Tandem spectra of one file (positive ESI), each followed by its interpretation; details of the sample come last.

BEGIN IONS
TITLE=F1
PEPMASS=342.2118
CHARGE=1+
181.0494 100 C9H9O4+
297.1539 21 C12H25O8+ (loss of C2H7N)
89.0602 20 C4H9O2+
103.0393 20 C4H7O3+
87.0446 17 C4H7O2+
133.0860 15
182.0528 10
175.0964 10 C8H15O4+
325.0912 9
81.0349 8
283.1758 7 C12H27O7+ (loss of C2H5NO)
140.0699 7
177.1147 7
140.0466 6
END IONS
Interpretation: Best ion formula, uncertain: C14H32NO8+. (p = 0.67). Retention time: 1.5 min.

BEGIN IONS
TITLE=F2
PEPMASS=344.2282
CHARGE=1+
89.0602 100 C4H9O2+ (piece *CCOCCO)
133.0859 71
327.2007 39 C14H31O8+ (loss of NH3)
193.0493 19
177.1119 18 C8H17O4+ (piece *CCOCCOCCOCCO)
123.0441 12 C7H7O2+
165.0545 9 C9H9O3+
328.2042 8
134.0892 6
90.0634 5
163.0388 4
87.0445 4
147.0439 4
327.0873 3
END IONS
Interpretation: [M+NH4]+ of C14H30O8, probably heptaethylene glycol, OCCOCCOCCOCCOCCOCCOCCO. (p = 0.80). Retention time: 1.8 min.
Ranked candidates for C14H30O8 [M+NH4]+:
  heptaethylene glycol, OCCOCCOCCOCCOCCOCCOCCO, p=0.80
  something else, p=0.20

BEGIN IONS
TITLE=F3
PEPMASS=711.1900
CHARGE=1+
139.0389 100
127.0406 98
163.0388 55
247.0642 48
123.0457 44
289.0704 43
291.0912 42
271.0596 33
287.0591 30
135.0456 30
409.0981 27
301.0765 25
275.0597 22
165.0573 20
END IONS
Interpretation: Low-mass fragments fit 139.0389 C7H7O3+. Retention time: 1.5 min.

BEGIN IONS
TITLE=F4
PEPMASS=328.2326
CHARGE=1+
283.1747 100 C12H27O7+ (loss of C2H7N)
89.0602 83 C4H9O2+
133.0859 63
177.1120 23 C8H17O4+
284.1780 17
328.2325 9 C14H34NO7+ (precursor)
134.0892 5
90.0634 5
195.1226 4 C8H19O5+
239.1485 4 C10H23O6+ (loss of C4H11NO)
178.1154 2
END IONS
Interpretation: Tentatively CCOCCOCCOCCOCCOCCOCCO (C14H30O7, [M+NH4]+). Likely class: Organooxygen compounds. (p = 0.62). Retention time: 1.6 min.
Ranked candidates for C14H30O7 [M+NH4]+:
  CCOCCOCCOCCOCCOCCOCCO, p=0.62
  something else, p=0.38

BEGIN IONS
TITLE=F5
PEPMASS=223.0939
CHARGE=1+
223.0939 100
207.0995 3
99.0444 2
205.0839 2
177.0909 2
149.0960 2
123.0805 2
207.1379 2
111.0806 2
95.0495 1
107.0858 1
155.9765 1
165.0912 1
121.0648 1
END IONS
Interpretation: Best ion formula, uncertain: C10H16NaO4+. Retention time: 1.6 min.

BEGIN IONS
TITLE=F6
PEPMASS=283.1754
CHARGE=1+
89.0601 100 C4H9O2+ (piece *CCOCCO)
133.0859 56
253.0854 48
225.0935 20
239.1484 17 C10H23O6+ (loss of C2H4O)
265.1456 16
225.1128 13
148.0753 12
267.1601 9
177.1122 9 C8H17O4+ (piece *CCOCCOCCOCCO)
247.1324 7
221.0600 7
161.0618 7
99.0444 5 C5H7O2+
END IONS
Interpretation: [M+H]+ of C12H26O7, probably Hexaethylene glycol, OCCOCCOCCOCCOCCOCCO. Likely class: Organooxygen compounds. (p = 0.82). Retention time: 1.7 min.
Ranked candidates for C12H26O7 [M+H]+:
  Hexaethylene glycol, OCCOCCOCCOCCOCCOCCO, p=0.82
  something else, p=0.18

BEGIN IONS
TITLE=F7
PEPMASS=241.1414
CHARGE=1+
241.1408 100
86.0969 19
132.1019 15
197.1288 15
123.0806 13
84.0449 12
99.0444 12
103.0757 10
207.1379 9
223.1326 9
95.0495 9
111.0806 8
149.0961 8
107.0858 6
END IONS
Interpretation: Low-mass fragments fit 132.1019 C6H14NO2+, 103.0757 C5H11O2+, 86.0969 C5H12N+. Often a marker: 86.0969 (leucine or isoleucine immonium); isomers are possible. Retention time: 2.0 min.

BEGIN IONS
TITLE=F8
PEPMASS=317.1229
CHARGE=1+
102.0916 100
194.0572 81 C10H10O4+•
197.0806 64 C10H13O4+
209.0806 62 C11H13O4+
263.0910 41 C14H15O5+ (loss of 3 H2O)
185.0806 24 C9H13O4+
182.0572 24 C9H10O4+•
281.1015 22 C14H17O6+ (loss of 2 H2O)
167.0701 21 C9H11O3+
123.1169 20 C9H15+
251.0909 17 C13H15O5+ (loss of CH6O3)
170.0572 16 C8H10O4+•
81.0340 15 C5H5O+
227.0911 14 C11H15O5+ (loss of C3H6O3)
END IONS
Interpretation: Ion C14H21O8+, likely [M+H]+ of C14H20O8; structure open. (p = 0.95). Retention time: 1.8 min.

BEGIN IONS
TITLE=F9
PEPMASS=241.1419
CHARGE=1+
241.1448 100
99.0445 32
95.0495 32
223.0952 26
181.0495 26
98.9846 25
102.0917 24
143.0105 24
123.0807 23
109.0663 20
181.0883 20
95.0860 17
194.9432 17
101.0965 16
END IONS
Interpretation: Ion formula C13H21O4+; adduct and structure open. A better scan would help confirm this. Retention time: 1.5 min.

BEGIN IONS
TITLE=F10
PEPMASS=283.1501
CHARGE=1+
283.1509 100 C13H24NaO5+ (precursor)
265.1411 22 C13H22NaO4+ (loss of H2O)
89.0601 8 C4H9O2+
99.0444 5 C5H7O2+
266.1445 5
133.0859 4
196.0727 3
247.1325 3
95.0495 3 C6H7O+
109.0662 3
168.0779 2
123.0805 2 C8H11O+
209.1168 2 C12H17O3+ (loss of CH7NaO2)
211.0958 2
END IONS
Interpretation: Ion C13H24NaO5+, likely [M+Na]+ of C13H24O5; structure open. (p = 0.84). Retention time: 2.0 min.

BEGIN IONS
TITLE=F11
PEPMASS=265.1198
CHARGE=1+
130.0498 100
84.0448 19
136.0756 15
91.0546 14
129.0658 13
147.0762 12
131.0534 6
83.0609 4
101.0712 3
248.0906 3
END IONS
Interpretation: Low-mass fragments fit 147.0762 C5H11N2O3+, 136.0756 C8H10NO+, 130.0498 C5H8NO3+, 129.0658 C5H9N2O2+, 91.0546 C7H7+, 84.0448 C4H6NO+. Often a marker: 136.0756 (tyrosine immonium), 84.0448 (glutamate or glutamine fragment); isomers are possible. Retention time: 1.7 min.

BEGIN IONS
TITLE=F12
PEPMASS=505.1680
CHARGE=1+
203.0525 100 C6H12NaO6+
505.1671 62 C23H30NaO11+ (precursor)
325.1042 15 C17H18NaO5+
140.0700 9
137.0612 9
204.0585 7
139.0397 3
217.0832 3
479.0935 3
123.0454 2
227.0251 2
327.2066 2
END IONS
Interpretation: Tentatively Hovetrichoside A, COc1cc(C(CO)C(OC2OC(CO)C(O)C(O)C2O)c2ccc(O)c(OC)c2)ccc1O or a related isomer (C23H30O11, [M+Na]+). A better scan would help confirm this. (p = 0.52). Retention time: 1.6 min.

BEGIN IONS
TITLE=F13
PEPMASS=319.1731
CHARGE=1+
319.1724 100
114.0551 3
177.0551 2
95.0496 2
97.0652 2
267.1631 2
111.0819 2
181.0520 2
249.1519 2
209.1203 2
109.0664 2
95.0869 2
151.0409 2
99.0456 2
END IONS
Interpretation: Low-mass fragments fit 114.0551 C5H8NO2+, 97.0652 C6H9O+, 95.0496 C6H7O+. Retention time: 2.1 min.

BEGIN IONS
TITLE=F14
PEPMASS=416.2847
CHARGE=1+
89.0602 100 C4H9O2+
133.0859 84
371.2270 60 C16H35O9+ (loss of C2H7N)
177.1119 32 C8H17O4+
416.2847 16 C18H42NO9+ (precursor)
372.2306 14
283.1748 6 C12H27O7+
134.0892 5
221.1381 5 C10H21O5+
327.2010 5 C14H31O8+ (loss of C4H11NO)
90.0634 5
87.0444 4
178.1152 3
239.1488 3
END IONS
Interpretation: Ion C18H42NO9+, likely [M+NH4]+ of C18H38O9; structure open. Likely class: Organooxygen compounds. (p = 0.84). Retention time: 2.0 min.
Ranked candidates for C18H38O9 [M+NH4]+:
  3,6,9,12,15,18,21,24-octaoxahexacosan-1-ol, CCOCCOCCOCCOCCOCCOCCOCCOCCO, p=0.41
  something else, p=0.59

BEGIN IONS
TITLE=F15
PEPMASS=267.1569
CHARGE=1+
267.1563 100 C13H24NaO4+ (precursor)
209.1159 17 C10H18NaO3+ (loss of C3H6O)
249.1155 9
99.0444 9 C5H7O2+
109.0650 7 C7H9O+
249.1519 6
173.0960 6
191.1068 5
149.0960 4 C10H13O+
167.1066 4 C10H15O2+
123.0806 4 C8H11O+
231.1377 4
93.0705 4 C7H9+
95.0496 3 C6H7O+
END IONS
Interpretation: Best ion formula, uncertain: C13H24NaO4+. A better scan would help confirm this. (p = 0.57). Retention time: 2.1 min.

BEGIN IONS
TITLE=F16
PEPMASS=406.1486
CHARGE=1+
303.0858 100 C16H15O6+
151.0389 52 C8H7O3+
104.0710 30 C4H10NO2+
347.1672 26
304.0891 24
123.0441 13 C7H7O2+
139.0388 10 C7H7O3+
87.0445 7 C4H7O2+
181.0496 7 C9H9O4+
152.0424 6
147.0438 6 C9H7O2+
193.0494 6 C10H9O4+
165.0549 5 C9H9O3+
303.0532 4
END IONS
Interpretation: Ion C20H24NO8+, likely [M+H]+ of C20H23NO8; structure open. (p = 0.75). Retention time: 1.6 min.
Ranked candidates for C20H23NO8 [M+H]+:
  O=C(O)CCCNCc1c(O)cc(O)c2c1OC(c1ccc(O)c(O)c1)C(O)C2 (in silico), p=0.14
  something else, p=0.86

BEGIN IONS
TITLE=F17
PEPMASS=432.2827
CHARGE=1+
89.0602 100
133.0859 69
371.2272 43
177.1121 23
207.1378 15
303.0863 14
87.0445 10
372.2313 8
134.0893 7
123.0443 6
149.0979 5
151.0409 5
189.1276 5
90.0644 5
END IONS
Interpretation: Low-mass fragments fit 123.0443 C7H7O2+, 89.0602 C4H9O2+, 87.0445 C4H7O2+. Often a marker: 89.0602 (polyethylene glycol unit); isomers are possible. Retention time: 2.0 min.

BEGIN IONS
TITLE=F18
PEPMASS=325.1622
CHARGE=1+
325.1618 100 C15H26NaO6+ (precursor)
89.0602 19 C4H9O2+
307.1525 12 C15H24NaO5+ (loss of H2O)
133.0860 11
99.0453 2
308.1537 2
87.0446 2 C4H7O2+
123.0806 2 C8H11O+
177.1121 2 C8H17O4+
309.1716 2
85.0298 2
109.0663 2
116.0719 2
121.0664 1
END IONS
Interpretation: Best ion formula, uncertain: C15H26NaO6+. (p = 0.56). Retention time: 2.0 min.

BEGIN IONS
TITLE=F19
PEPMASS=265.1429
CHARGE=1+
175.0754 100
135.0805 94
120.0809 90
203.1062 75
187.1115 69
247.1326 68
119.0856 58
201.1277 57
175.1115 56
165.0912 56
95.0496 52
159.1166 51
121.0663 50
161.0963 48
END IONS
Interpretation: Neutral losses: H2O to 247.1326, CH2O2 + H2O to 201.1277, C6H10O4 to 119.0856. Low-mass fragments fit 159.1166 C12H15+, 135.0805 C9H11O+, 120.0809 C8H10N+, 119.0856 C9H11+, 95.0496 C6H7O+. Often a marker: 120.0809 (phenylalanine immonium); isomers are possible. Retention time: 1.5 min.

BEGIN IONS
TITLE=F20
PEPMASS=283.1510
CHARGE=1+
283.1509 100 C13H24NaO5+ (precursor)
89.0601 21 C4H9O2+
133.0859 11
253.0853 11
239.1483 5
225.0935 5
265.1458 5
225.1130 4
148.0755 3
177.1121 2 C8H17O4+
99.0444 2 C5H7O2+
212.1176 2
161.0619 2
221.0601 2
END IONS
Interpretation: Best ion formula, uncertain: C13H24NaO5+. (p = 0.53). Retention time: 1.7 min.

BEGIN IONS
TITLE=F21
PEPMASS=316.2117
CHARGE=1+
102.0917 100 C5H12NO+
316.2113 54 C16H30NO5+ (precursor)
200.1028 49
116.0708 27 C5H10NO2+
123.1169 22 C9H15+
85.0401 13
300.1913 10
159.0763 9
182.0922 8
87.0445 7 C4H7O2+
103.0949 6
137.0708 6
81.0704 5 C6H9+
113.0712 5
END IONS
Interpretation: Ion C16H30NO5+, likely [M+H]+ of C16H29NO5; structure open. (p = 0.84). Retention time: 1.7 min.
Ranked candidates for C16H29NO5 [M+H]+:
  COC(=O)CCC(=O)OCCN1C(C)(C)CC(O)CC1(C)C, p=0.13
  something else, p=0.87

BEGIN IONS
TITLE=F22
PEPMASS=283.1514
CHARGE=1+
283.1509 100 C13H24NaO5+ (precursor)
265.1418 44 C13H22NaO4+ (loss of H2O)
247.1324 21
199.1116 15
123.0805 13 C8H11O+
217.1221 12
95.0495 12 C6H7O+
251.0854 10
99.0444 10 C5H7O2+
193.0857 10
266.1459 9
111.0442 8 C6H7O2+
187.1115 8 C13H15O+ (loss of H9NaO4)
119.0856 8 C9H11+
END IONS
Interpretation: Ion C13H24NaO5+, likely [M+Na]+ of C13H24O5; structure open. A better scan would help confirm this. (p = 0.74). Retention time: 2.1 min.

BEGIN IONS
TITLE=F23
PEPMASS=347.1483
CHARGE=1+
211.0752 100 C14H11O2+
212.0784 19
253.0856 19 C16H13O3+ (loss of C3H10O3)
275.1061 14 C19H15O2+ (loss of H8O4)
225.0907 13 C15H13O2+
251.1063 12 C17H15O2+ (loss of C2H8O4)
311.1271 9 C19H19O4+ (loss of 2 H2O)
257.0959 7 C19H13O+ (loss of H10O5)
293.1165 6 C19H17O3+ (loss of 3 H2O)
185.0808 6 C9H13O4+
269.1166 5 C17H17O3+ (loss of C2H6O3)
254.0889 4
233.0956 4
276.1096 3
END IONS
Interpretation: Tentatively Oc1ccc2cc1-c1cc(ccc1O)CC(O)C(O)CC(O)C(O)C2 or a related isomer (C19H22O6, [M+H]+). (p = 0.51). Retention time: 2.0 min.
Ranked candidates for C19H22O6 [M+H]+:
  Oc1ccc2cc1-c1cc(ccc1O)CC(O)C(O)CC(O)C(O)C2, p=0.35
  Oc1ccc2cc1-c1cc(ccc1O)CC(O)C(O)C(O)CC(O)C2, p=0.11
  something else, p=0.54

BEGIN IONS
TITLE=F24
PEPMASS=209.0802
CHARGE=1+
194.0573 100 C10H10O4+•
178.0624 58 C10H10O3+•
99.0444 48 C5H7O2+
209.0802 42 C11H13O4+ (precursor)
179.0338 23 C9H7O4+ (loss of C2H6)
166.0624 19 C9H10O3+•
181.0857 18 C10H13O3+ (loss of CO)
95.0496 17 C6H7O+
169.1223 15
195.0607 14
109.0651 14 C7H9O+
135.0804 10 C9H11O+ (loss of C2H2O3)
151.0753 10 C9H11O2+ (loss of C2H2O2)
153.0910 8 C9H13O2+ (loss of C2O2)
END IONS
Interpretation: Ion C11H13O4+, likely [M+H]+ of C11H12O4; structure open. (p = 0.82). Retention time: 1.8 min.
Ranked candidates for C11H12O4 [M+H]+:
  4,6,7-trimethoxy-1-benzofuran, COc1cc(OC)c2ccoc2c1OC, p=0.21
  4,5,7-trimethoxy-2-benzofuran, COc1cc(OC)c2cocc2c1OC, p=0.04
  4,5,6-trimethoxy-1-benzofuran, COc1cc2occc2c(OC)c1OC, p=0.04
  something else, p=0.71

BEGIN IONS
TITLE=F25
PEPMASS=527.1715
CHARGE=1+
527.1727 100 C22H32NaO13+ (precursor)
465.1738 12 C21H30NaO10+ (loss of CH2O3)
329.0837 12 C12H18NaO9+
140.0682 9
393.2093 9
220.0701 8 C10H13NaO4+•
383.1306 7 C16H24NaO9+
467.1508 6 C20H28NaO11+ (loss of C2H4O2)
211.0756 5 C14H11O2+
221.0779 4 C10H14NaO4+
185.0449 3 C8H9O5+
466.1838 2
311.1330 2 C12H23O9+
267.0876 2 C13H15O6+
END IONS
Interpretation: Ion C22H32NaO13+, likely [M+Na]+ of C22H32O13; structure open. (p = 0.79). Retention time: 2.0 min.
Ranked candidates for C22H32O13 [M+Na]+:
  COc1cc(CC(O)CO)ccc1OC1OC(COC(=O)CC(C)(O)CC(=O)O)C(O)C(O)C1O (in silico), p=0.13
  something else, p=0.87

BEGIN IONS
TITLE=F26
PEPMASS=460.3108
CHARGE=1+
89.0602 100 C4H9O2+
133.0859 95
415.2531 47 C18H39O10+ (loss of C2H7N)
177.1119 32 C8H17O4+
460.3110 18 C20H46NO10+ (precursor)
416.2566 13
134.0892 7
221.1381 7 C10H21O5+
87.0445 6 C4H7O2+
90.0634 5
371.2266 4 C16H35O9+ (loss of C4H11NO)
327.2012 4
178.1152 4
283.1745 3
END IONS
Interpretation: Tentatively PEG-10EO, CCOCCOCCOCCOCCOCCOCCOCCOCCOCCO (C20H42O10, [M+NH4]+). Likely class: Organooxygen compounds. (p = 0.55). Retention time: 2.1 min.
Ranked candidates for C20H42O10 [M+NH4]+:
  PEG-10EO, CCOCCOCCOCCOCCOCCOCCOCCOCCOCCO, p=0.55
  something else, p=0.45

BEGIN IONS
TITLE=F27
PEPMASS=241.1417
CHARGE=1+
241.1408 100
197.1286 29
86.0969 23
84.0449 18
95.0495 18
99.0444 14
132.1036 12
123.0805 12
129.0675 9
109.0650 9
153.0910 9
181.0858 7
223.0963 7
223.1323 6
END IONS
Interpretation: Neutral losses: H2O to 223.1323. Low-mass fragments fit 123.0805 C8H11O+, 109.0650 C7H9O+, 86.0969 C5H12N+. Often a marker: 86.0969 (leucine or isoleucine immonium); isomers are possible. Retention time: 1.9 min.

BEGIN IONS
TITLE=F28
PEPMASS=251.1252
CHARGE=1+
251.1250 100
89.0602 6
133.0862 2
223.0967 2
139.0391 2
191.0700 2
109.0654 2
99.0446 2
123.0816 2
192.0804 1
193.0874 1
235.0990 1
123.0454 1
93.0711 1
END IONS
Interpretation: Best ion formula, uncertain: C12H20NaO4+. A better scan would help confirm this. Retention time: 1.7 min.

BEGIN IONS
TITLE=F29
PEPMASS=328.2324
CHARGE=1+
283.1747 100 C12H27O7+ (loss of C2H7N)
89.0602 77 C4H9O2+
133.0859 60
177.1120 21 C8H17O4+
284.1780 15
328.2325 8 C14H34NO7+ (precursor)
195.1226 5 C8H19O5+
134.0891 4
90.0636 4
87.0445 4 C4H7O2+
239.1477 3
178.1152 3
END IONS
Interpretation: Tentatively CCOCCOCCOCCOCCOCCOCCO (C14H30O7, [M+NH4]+). Likely class: Organooxygen compounds. (p = 0.62). Retention time: 1.6 min.
Ranked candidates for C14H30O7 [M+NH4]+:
  CCOCCOCCOCCOCCOCCOCCO, p=0.62
  something else, p=0.38

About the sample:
Source given for the study: environmental samples
Acquired on: Q Exactive
Extract: 50% ethanol swab
Setting: roommates apartment
Material: surface swab
Project: MS Human Habitat Group 4
